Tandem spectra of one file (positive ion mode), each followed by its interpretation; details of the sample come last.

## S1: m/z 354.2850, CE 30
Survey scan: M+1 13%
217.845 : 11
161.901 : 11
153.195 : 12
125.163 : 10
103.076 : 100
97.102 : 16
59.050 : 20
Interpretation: Ion formula probably C17H40NO6+. Class: Organooxygen compounds. A better scan would help confirm this. tR 132 s.
Candidates for C17H36O6 [M+NH4]+, with the chance of each: 14% CCCCCCOCCOCCOCCOCCOCCOC | 86% not listed
Peak assignments: m/z 59.050 C3H7O+ | m/z 97.102 C7H13+ | m/z 103.076 C5H11O2+

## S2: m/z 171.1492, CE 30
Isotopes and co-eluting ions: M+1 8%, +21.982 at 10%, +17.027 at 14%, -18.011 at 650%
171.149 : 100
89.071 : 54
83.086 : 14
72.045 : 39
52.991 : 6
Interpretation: Ion C9H19N2O+, likely [M+H]+ of C9H18N2O; structure open. tR 132 s.
Candidates for C9H18N2O [M+H]+, with the chance of each: 14% 3-Cyclohexyl-1,1-dimethylurea, CN(C)C(=O)NC1CCCCC1 | 86% not listed
Peak assignments: m/z 72.045 C3H6NO+ (loss of C6H13N) | m/z 83.086 C6H11+ (loss of C3H8N2O) | m/z 89.071 C3H9N2O+ (loss of C6H10) | m/z 171.149 C9H19N2O+ precursor

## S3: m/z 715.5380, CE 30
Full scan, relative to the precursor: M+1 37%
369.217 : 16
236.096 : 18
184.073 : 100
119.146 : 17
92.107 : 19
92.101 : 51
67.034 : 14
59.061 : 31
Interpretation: Tentatively the lipid SM 34:3;O3 (C39H75N2O7P, [M+H]+). tR 133 s.
Peak assignments: m/z 59.061 C2H7N2+ | m/z 184.073 C5H15NO4P+ | m/z 236.096 C15H12N2O+• | m/z 369.217 C15H34N2O6P+

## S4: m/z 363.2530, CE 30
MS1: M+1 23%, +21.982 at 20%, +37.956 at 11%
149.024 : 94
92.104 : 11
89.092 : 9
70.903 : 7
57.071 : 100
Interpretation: Tentatively Diheptyl phthalate, CCCCCCCOC(=O)c1ccccc1C(=O)OCCCCCCC or a related isomer (C22H34O4, [M+H]+). Class: Benzene and substituted derivatives. tR 133 s.
Candidates for C22H34O4 [M+H]+, with the chance of each: 30% Diisoheptyl phthalate, CC(C)CCCCOC(=O)c1ccccc1C(=O)OCCCCC(C)C | 18% Diheptyl phthalate, CCCCCCCOC(=O)c1ccccc1C(=O)OCCCCCCC | 52% not listed
Peak assignments: m/z 57.071 C4H9+ | m/z 149.024 C8H5O3+

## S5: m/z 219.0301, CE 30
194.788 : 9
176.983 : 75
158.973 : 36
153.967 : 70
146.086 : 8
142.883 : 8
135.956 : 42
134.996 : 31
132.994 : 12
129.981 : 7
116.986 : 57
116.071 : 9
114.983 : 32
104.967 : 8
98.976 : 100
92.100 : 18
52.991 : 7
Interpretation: Reads as inorganic or metal-containing ion. The spectrum may be mixed. tR 133 s.

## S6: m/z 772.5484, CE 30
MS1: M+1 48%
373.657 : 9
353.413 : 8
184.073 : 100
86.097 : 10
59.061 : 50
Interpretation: Ion C42H79NO9P+, likely [M+H]+ of C42H78NO9P; structure open. Class: Glycerophospholipids. tR 133 s.
Peak assignments: m/z 86.097 C5H12N+ | m/z 184.073 C5H15NO4P+

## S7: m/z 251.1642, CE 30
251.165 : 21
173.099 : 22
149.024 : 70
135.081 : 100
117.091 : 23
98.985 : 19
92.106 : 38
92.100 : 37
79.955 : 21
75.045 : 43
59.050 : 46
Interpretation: Ion formula C15H23O3+; adduct and structure open. A better scan would help confirm this. The spectrum may be mixed. tR 133 s.
Candidates for C15H22O3 [M+H]+, with the chance of each: 13% Gemfibrozil, Cc1ccc(C)c(OCCCC(C)(C)C(=O)O)c1 | 87% not listed
Peak assignments: m/z 59.050 C3H7O+ (loss of C12H16O2) | m/z 75.045 C3H7O2+ (loss of C12H16O) | m/z 117.091 C6H13O2+ (loss of C9H10O) | m/z 135.081 C9H11O+ (loss of C6H12O2) | m/z 251.165 C15H23O3+ precursor

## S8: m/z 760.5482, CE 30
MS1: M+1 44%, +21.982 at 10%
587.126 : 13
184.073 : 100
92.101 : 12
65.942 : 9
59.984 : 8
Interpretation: Ion formula probably C41H79NO9P+. tR 133 s.
Peak assignments: m/z 184.073 C5H15NO4P+

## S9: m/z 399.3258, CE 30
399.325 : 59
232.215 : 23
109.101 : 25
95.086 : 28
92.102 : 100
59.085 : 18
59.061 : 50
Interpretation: Ion formula C27H43O2+; adduct and structure open. A better scan would help confirm this. Some main peaks are unassigned, so the spectrum may be mixed. The spectrum may be mixed. tR 133 s.

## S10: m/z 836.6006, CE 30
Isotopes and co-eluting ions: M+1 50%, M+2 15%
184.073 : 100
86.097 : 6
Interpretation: Ion formula probably C44H87NO11P+. Another ion of the same compound would help confirm this. tR 134 s.
Peak assignments: m/z 86.097 C5H12N+ | m/z 184.073 C5H15NO4P+

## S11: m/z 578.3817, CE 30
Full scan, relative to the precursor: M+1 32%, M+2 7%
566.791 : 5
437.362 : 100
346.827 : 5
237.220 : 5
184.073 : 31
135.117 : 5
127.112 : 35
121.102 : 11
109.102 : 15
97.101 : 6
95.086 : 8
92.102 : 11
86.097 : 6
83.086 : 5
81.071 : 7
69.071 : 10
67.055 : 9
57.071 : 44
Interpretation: Ion formula C29H57NO8P+; adduct and structure open. Class: Glycerophospholipids. tR 135 s.
Peak assignments: m/z 57.071 C4H9+ | m/z 67.055 C5H7+ | m/z 69.071 C5H9+ | m/z 81.071 C6H9+ | m/z 83.086 C6H11+ | m/z 86.097 C5H12N+ | m/z 95.086 C7H11+ | m/z 97.101 C7H13+ | m/z 109.102 C8H13+ | m/z 121.102 C9H13+ | m/z 127.112 C8H15O+ | m/z 135.117 C10H15+ | m/z 184.073 C5H15NO4P+

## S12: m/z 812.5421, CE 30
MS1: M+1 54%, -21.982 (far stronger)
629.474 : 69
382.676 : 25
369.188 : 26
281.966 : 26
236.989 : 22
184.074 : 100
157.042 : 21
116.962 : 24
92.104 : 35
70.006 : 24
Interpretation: Ion formula C42H80NNaO10P+; adduct and structure open. Another ion of the same compound would help confirm this. tR 136 s.

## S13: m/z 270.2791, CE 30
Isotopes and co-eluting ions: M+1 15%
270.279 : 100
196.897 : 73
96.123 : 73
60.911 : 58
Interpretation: Ion formula probably C17H36NO+. A better scan would help confirm this. tR 136 s.

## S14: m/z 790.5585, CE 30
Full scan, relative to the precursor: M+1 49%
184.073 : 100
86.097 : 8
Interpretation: Tentatively the lipid PC 34:2;O2 (C42H80NO10P, [M+H]+). tR 136 s.
Peak assignments: m/z 86.097 C5H12N+ | m/z 184.073 C5H15NO4P+

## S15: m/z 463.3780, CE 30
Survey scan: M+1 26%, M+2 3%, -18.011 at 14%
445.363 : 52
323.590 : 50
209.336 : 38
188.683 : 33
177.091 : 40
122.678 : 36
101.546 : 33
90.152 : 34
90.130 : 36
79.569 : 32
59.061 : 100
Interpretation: Ion formula probably C29H51O4+. Some main peaks are unassigned, so the spectrum may be mixed. tR 137 s.

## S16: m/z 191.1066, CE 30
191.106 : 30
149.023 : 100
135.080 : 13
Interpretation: Ion formula C12H15O2+; adduct and structure open. Another ion of the same compound would help confirm this. Some main peaks are unassigned, so the spectrum may be mixed. The spectrum may be mixed. tR 137 s.

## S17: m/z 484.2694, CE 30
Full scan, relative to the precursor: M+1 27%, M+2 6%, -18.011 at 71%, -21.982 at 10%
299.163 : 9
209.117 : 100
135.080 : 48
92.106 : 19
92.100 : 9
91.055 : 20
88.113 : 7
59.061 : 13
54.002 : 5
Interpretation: Ion formula probably C28H38NO6+. Another ion of the same compound would help confirm this. tR 138 s.
Peak assignments: m/z 88.113 C5H14N+ | m/z 91.055 C7H7+ | m/z 135.080 C9H11O+ | m/z 209.117 C12H17O3+

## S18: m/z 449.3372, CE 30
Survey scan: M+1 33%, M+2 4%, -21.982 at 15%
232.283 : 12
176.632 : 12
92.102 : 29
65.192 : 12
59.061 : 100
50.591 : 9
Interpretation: Ion formula probably C26H45N2O4+. tR 138 s.
Candidates for C26H41NO4 [M+NH4]+, with the chance of each: 14% CC(CCC(=O)NCC(=O)O)C1CCC2C3CC=C4CC(O)CCC4(C)C3CCC12C | 86% not listed
Peak assignments: m/z 59.061 C2H7N2+

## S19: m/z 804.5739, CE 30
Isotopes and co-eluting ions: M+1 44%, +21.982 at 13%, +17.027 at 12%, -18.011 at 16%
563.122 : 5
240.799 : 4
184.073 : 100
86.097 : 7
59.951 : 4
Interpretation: Ion formula probably C43H83NO10P+. Class: Glycerophospholipids. tR 140 s.
Candidates for C43H83NO10P [M]+, with the chance of each: 30% C=CC(=O)OCCCCCCCCCCCCCCCC(=O)OC(COC(=O)CCCCCCCCCCCCCCC)COP(=O)(O)OCC[N+](C)(C)C | 70% not listed
Peak assignments: m/z 86.097 C5H12N+ | m/z 184.073 C5H15NO4P+

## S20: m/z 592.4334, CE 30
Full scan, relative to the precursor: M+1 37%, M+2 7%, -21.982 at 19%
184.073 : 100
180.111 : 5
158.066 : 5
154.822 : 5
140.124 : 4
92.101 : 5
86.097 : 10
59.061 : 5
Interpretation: Ion C31H63NO7P+, likely [M+H]+ of C31H62NO7P; structure open. Class: Glycerophospholipids. tR 140 s.
Peak assignments: m/z 86.097 C5H12N+ | m/z 184.073 C5H15NO4P+

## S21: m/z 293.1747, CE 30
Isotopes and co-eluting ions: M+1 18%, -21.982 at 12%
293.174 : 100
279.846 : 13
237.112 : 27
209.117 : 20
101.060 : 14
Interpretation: Ion formula probably C17H25O4+. tR 140 s.

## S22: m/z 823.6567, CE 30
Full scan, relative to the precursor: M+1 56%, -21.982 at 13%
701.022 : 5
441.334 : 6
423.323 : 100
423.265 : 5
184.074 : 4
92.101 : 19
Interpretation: Ion formula probably C54H88NaO4+. Another ion of the same compound would help confirm this. tR 141 s.

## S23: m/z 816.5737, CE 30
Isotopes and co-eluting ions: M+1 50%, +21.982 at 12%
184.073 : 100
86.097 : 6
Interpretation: Ion formula probably C44H83NO10P+. Class: Glycerophospholipids. tR 142 s.
Peak assignments: m/z 86.097 C5H12N+ | m/z 184.073 C5H15NO4P+

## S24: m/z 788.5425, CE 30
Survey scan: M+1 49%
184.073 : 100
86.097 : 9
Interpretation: Likely the lipid PS 36:2 (C42H78NO10P, [M+H]+). tR 142 s.
Peak assignments: m/z 86.097 C5H12N+ | m/z 184.073 C5H15NO4P+

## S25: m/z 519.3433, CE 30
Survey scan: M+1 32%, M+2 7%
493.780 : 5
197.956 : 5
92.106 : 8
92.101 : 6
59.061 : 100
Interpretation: Ion formula probably C29H47N2O6+. Another ion of the same compound would help confirm this. tR 142 s.
Peak assignments: m/z 59.061 C2H7N2+

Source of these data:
Organism or sample type: Homo sapiens
Mass spectrometer: Thermo Q Exactive Orbitrap
Study design: Human CD34+ derived erythroid cells were CRISPR edited to delete GLUT1 (SLC2A1) or given a non-targeting guide, then differentiated into reticulocytes. Metabolomics and lipidomics were run to find metabolic changes from GLUT1 absence.
Extract: MeOH:MeCN:H2O (5:3:2)
Material: cultured CD34+-derived reticulocytes
Method: lipidomics, positive mode
Title: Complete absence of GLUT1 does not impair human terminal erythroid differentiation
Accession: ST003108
